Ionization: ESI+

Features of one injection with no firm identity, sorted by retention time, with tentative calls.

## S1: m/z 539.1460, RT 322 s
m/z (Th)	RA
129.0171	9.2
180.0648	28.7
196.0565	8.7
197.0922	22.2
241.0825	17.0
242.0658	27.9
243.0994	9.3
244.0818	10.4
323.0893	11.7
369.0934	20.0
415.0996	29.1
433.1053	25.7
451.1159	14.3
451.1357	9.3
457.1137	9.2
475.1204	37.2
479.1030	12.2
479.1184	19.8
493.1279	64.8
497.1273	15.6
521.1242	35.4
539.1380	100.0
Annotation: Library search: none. Formula: undetermined. Precursor loses C2H2O to 497.1273, C2H4O2 to 479.1184.

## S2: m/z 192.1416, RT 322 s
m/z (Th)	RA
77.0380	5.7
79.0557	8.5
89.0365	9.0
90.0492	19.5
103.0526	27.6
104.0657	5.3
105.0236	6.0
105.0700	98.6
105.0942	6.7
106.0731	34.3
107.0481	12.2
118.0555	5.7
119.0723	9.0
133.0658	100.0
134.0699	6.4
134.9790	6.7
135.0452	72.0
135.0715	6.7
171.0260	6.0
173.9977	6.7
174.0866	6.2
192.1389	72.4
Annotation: Best ion formula, uncertain: C12H18NO+. This scan alone may not settle the call. Confidence 0.81.
Peaks:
- m/z 77.0380 C6H5+
- m/z 79.0557 C6H7+
- m/z 103.0526 C8H7+ loss of C4H11NO
- m/z 105.0700 C8H9+ loss of C4H9NO
- m/z 107.0481 C7H7O+ loss of C5H11N
- m/z 133.0658 C9H9O+ loss of C3H9N
- m/z 192.1389 precursor

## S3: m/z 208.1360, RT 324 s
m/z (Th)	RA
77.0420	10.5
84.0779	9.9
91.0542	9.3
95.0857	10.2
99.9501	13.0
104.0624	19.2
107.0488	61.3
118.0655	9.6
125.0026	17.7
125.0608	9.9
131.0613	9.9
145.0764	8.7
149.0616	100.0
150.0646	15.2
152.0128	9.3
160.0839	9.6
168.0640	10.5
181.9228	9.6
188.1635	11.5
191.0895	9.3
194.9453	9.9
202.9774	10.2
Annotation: Best ion formula, uncertain: C12H18NO2+. Confidence 0.82.
Peaks:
- m/z 91.0542 C7H7+
- m/z 95.0857 C7H11+
- m/z 107.0488 C7H7O+
- m/z 118.0655 C8H8N+ loss of C4H10O2
- m/z 125.0608 C7H9O2+ loss of C5H9N
- m/z 149.0616 C9H9O2+ loss of C3H9N

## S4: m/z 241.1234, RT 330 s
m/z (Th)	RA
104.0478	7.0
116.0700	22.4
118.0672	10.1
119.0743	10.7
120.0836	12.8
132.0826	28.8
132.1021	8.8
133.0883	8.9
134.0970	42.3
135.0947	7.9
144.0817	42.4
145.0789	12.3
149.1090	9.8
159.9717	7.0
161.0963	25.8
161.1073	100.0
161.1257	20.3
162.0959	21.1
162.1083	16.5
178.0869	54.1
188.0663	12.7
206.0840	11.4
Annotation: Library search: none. Formula: undetermined. Precursor loses H2O + NH3 to 206.0840.

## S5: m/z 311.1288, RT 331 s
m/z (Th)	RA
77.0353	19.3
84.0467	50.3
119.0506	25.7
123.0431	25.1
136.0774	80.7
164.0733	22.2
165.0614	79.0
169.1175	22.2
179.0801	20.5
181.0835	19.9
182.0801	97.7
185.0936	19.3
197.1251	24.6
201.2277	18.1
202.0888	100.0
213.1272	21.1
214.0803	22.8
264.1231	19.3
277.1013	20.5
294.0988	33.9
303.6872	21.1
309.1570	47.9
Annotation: Likely Glutamyltyrosine, NC(CCC(=O)NC(Cc1ccc(O)cc1)C(=O)O)C(=O)O or a close isomer (C14H18N2O6, [M+H]+). Confidence 0.74.
Chance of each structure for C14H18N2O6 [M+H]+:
- Glutamyltyrosine, NC(CCC(=O)NC(Cc1ccc(O)cc1)C(=O)O)C(=O)O: 0.44
- tyrosylglutamic acid, NC(Cc1ccc(O)cc1)C(=O)NC(CCC(=O)O)C(=O)O: 0.05
- alpha-Glutamyl-Tyrosine, NC(CCC(=O)O)C(=O)NC(Cc1ccc(O)cc1)C(=O)O: 0.05
- something else: 0.46
Peaks:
- m/z 119.0506 C8H7O+
- m/z 123.0431 C7H7O2+
- m/z 136.0774 C8H10NO+
- m/z 179.0801 C9H11N2O2+
- m/z 181.0835 C5H13N2O5+
- m/z 182.0801 C9H12NO3+
- m/z 185.0936 C8H13N2O3+
- m/z 202.0888 C12H12NO2+
- m/z 294.0988 C14H16NO6+ loss of NH3

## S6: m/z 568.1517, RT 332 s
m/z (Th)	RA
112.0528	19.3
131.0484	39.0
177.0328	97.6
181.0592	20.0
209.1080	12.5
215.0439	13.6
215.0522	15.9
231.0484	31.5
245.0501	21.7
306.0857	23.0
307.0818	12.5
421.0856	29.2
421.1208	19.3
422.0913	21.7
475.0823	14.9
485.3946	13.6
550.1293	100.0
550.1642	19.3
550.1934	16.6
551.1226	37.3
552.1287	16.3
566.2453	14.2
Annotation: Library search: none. Formula: undetermined. Precursor loses NH3 to 551.1226, C6H10O4 to 422.0913.

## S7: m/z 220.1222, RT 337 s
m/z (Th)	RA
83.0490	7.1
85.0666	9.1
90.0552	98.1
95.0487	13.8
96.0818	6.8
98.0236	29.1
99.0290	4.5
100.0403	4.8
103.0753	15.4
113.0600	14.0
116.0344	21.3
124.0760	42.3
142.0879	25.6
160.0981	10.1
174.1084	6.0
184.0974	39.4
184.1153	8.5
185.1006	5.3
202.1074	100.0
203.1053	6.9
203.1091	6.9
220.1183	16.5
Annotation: [M+H]+ of C9H17NO5; a weak lead is pantothenic acid, CC(C)(CO)C(O)C(=O)NCCC(=O)O or something close to it. Confidence 0.54.
Chance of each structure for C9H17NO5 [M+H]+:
- pantothenic acid, CC(C)(CO)C(O)C(=O)NCCC(=O)O: 0.26
- something else: 0.74
Peaks:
- m/z 83.0490 C5H7O+
- m/z 85.0666 C5H9O+
- m/z 90.0552 C3H8NO2+
- m/z 95.0487 C6H7O+
- m/z 96.0818 C6H10N+
- m/z 98.0236 C4H4NO2+
- m/z 100.0403 C4H6NO2+
- m/z 103.0753 C5H11O2+
- m/z 113.0600 C6H9O2+
- m/z 116.0344 C4H6NO3+
- m/z 124.0760 C7H10NO+ loss of C2H8O4
- m/z 142.0879 C7H12NO2+ loss of C2H6O3
- m/z 160.0981 C7H14NO3+ loss of C2H4O2
- m/z 184.0974 C9H14NO3+ loss of 2 H2O
- m/z 202.1074 C9H16NO4+ loss of H2O
- m/z 220.1183 precursor

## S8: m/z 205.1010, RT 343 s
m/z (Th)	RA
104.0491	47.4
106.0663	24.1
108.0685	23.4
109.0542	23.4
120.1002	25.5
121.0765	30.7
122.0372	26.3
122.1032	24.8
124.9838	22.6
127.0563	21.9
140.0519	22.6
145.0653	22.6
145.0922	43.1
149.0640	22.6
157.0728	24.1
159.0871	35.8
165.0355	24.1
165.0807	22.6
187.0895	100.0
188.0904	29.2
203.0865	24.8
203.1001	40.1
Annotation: Best ion formula, uncertain: C11H13N2O2+. This scan alone may not settle the call. Some main peaks are unassigned, so the spectrum may be mixed.

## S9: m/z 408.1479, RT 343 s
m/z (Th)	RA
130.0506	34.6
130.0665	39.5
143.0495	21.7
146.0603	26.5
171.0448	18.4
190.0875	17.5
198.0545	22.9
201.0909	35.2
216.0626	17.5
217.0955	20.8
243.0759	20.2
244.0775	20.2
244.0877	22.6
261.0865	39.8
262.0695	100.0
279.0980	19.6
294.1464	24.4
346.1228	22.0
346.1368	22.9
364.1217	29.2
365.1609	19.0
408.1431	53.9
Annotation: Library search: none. Candidate ion formulas, none certain: C15H26N3O8S+, score 0.09.

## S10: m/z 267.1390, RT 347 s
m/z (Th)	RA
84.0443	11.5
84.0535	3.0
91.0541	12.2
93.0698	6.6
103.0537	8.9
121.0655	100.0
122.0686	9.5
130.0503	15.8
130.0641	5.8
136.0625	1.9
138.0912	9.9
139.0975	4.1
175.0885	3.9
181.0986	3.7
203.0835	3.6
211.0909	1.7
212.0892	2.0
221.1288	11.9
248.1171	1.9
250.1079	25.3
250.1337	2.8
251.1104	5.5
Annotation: Best ion formula, uncertain: C13H19N2O4+. This scan alone may not settle the call. Confidence 0.67.
Chance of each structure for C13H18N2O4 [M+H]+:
- gamma-glutamyltyramine, NC(CCC(=O)NCCc1ccc(O)cc1)C(=O)O: 0.44
- something else: 0.56
Peaks:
- m/z 84.0443 C4H6NO+
- m/z 91.0541 C7H7+
- m/z 93.0698 C7H9+
- m/z 103.0537 C8H7+
- m/z 121.0655 C8H9O+
- m/z 130.0503 C5H8NO3+
- m/z 130.0641 C9H8N+
- m/z 138.0912 C8H12NO+
- m/z 221.1288 C12H17N2O2+ loss of CH2O2
- m/z 250.1079 C13H16NO4+ loss of NH3

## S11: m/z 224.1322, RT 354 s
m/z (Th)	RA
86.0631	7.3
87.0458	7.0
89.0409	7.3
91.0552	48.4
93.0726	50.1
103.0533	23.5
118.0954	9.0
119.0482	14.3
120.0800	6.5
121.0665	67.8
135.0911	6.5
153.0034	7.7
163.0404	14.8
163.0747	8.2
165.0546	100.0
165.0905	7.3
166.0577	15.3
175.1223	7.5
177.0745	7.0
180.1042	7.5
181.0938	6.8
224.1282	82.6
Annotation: Best ion formula, uncertain: C12H18NO3+. Confidence 0.53.
Peaks:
- m/z 87.0458 C4H7O2+
- m/z 91.0552 C7H7+
- m/z 103.0533 C8H7+
- m/z 119.0482 C8H7O+
- m/z 120.0800 C8H10N+
- m/z 121.0665 C8H9O+
- m/z 163.0747 C10H11O2+ loss of C2H7NO
- m/z 165.0546 C9H9O3+ loss of C3H9N
- m/z 165.0905 C10H13O2+ loss of C2H5NO
- m/z 180.1042 C10H14NO2+ loss of C2H4O
- m/z 224.1282 precursor

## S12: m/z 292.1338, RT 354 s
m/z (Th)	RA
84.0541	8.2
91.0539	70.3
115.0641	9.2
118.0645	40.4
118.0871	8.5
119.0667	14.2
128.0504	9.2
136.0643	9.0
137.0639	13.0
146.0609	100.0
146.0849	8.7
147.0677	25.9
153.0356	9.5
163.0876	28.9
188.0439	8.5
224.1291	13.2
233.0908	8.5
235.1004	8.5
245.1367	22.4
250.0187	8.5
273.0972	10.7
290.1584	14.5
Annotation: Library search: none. Candidate ion formulas, none certain: C12H23NO5P+, score 0.78. If right, neutral C12H22NO5P, [M+H]+. If C12H23NO5P+: main product ions: 146.0609 C9H8NO+, 128.0504 C9H6N+, 118.0871 C5H12NO2+, 118.0645 C8H8N+, 91.0539 C7H7+. Precursor loses C5H7NO3 to 163.0876.

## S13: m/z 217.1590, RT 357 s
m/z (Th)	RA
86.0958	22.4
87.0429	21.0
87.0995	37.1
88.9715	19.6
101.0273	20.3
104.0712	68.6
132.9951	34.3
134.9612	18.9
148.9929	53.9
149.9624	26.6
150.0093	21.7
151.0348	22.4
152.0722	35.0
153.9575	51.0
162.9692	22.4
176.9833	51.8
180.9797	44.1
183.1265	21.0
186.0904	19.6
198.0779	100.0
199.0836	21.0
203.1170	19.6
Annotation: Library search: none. Formula: undetermined.

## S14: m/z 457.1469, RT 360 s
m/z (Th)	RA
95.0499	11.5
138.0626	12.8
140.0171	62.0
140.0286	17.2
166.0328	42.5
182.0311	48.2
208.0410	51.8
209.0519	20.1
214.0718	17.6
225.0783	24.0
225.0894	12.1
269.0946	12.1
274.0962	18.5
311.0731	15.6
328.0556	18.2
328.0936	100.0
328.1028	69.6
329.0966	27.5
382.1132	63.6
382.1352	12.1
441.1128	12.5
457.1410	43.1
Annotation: Best ion formula, uncertain: C18H25N4O8S+. This scan alone may not settle the call. Confidence 0.71.
Chance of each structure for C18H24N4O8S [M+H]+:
- acetaminophen glutathione conjugate, CC(=O)Nc1ccc(O)c(SCC(NC(=O)CCC(N)C(=O)O)C(=O)NCC(=O)O)c1: 0.27
- NC(CCC(=O)NC(CSc1c(O)c(O)cc2c1CCN2)C(=O)NCC(=O)O)C(=O)O: 0.03
- something else: 0.70
Peaks:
- m/z 95.0499 C6H7O+
- m/z 140.0171 C6H6NOS+
- m/z 166.0328 C8H8NOS+
- m/z 182.0311 C4H8NO7+
- m/z 209.0519 C4H9N4O6+
- m/z 214.0718 C9H12NO5+
- m/z 328.0556 C15H10N3O6+
- m/z 441.1128 C17H21N4O8S+ loss of CH4
- m/z 457.1410 precursor

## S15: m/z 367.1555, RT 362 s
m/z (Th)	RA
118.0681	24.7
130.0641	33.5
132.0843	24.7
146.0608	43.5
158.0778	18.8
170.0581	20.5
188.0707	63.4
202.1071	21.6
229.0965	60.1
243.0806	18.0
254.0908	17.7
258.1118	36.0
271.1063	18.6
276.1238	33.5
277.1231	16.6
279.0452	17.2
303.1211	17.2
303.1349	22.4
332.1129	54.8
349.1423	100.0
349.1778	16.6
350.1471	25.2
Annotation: [M+H]+ of C17H22N2O7; a weak lead is 1-beta-D-Glucopyranosyl-L-tryptophan, NC(Cc1cn(C2OC(CO)C(O)C(O)C2O)c2ccccc12)C(=O)O or something close to it. Confidence 0.58.
Chance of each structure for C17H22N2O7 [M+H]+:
- 1-beta-D-Glucopyranosyl-L-tryptophan, NC(Cc1cn(C2OC(CO)C(O)C(O)C2O)c2ccccc12)C(=O)O: 0.45
- something else: 0.55
Peaks:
- m/z 130.0641 C9H8N+
- m/z 146.0608 C9H8NO+
- m/z 188.0707 C11H10NO2+
- m/z 202.1071 C9H16NO4+
- m/z 229.0965 C13H13N2O2+
- m/z 258.1118 C15H16NO3+
- m/z 271.1063 C15H15N2O3+ loss of C2H8O4
- m/z 276.1238 C15H18NO4+ loss of C2H5NO3
- m/z 303.1349 C16H19N2O4+ loss of CH2O2 + H2O
- m/z 332.1129 C17H18NO6+ loss of H2O + NH3
- m/z 349.1423 C17H21N2O6+ loss of H2O
